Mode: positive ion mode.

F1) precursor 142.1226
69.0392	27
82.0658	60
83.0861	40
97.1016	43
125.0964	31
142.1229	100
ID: Likely formula C8H15NO ([M+H]+, ion C8H16NO+). The spectrum may be mixed. It comes off at 3.5 min. CE 35.
Ranked candidates for C8H15NO [M+H]+: 1-(2-methyloxolan-3-yl)prop-2-en-1-amine, C=CC(N)C1CCOC1C, p=0.08 | 6-amino-3-methylhept-4-en-2-one, CC(=O)C(C)C=CC(C)N, p=0.06 | not listed, p=0.86
Peak assignments: 82.0658 C5H8N+ loss of C3H8O | 83.0861 C6H11+ loss of C2H5NO | 97.1016 C7H13+ loss of CH3NO | 125.0964 C8H13O+ loss of NH3 | 142.1229 C8H16NO+ (precursor)

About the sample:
Mass spectrometer: Q Exactive
Study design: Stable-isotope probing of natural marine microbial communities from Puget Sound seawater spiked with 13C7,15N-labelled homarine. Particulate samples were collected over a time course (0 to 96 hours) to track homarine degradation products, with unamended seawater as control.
Method: HILIC positive mode DDA
Setting: Puget Sound seawater, 8 m depth, summer
Time: 6 hours
Material: marine particulate matter on filter
Dose: 90 nM
Treatment: 13C7,15N-labelled homarine
Latitude and longitude as deposited: 48.15 N, 123.01 W
Project: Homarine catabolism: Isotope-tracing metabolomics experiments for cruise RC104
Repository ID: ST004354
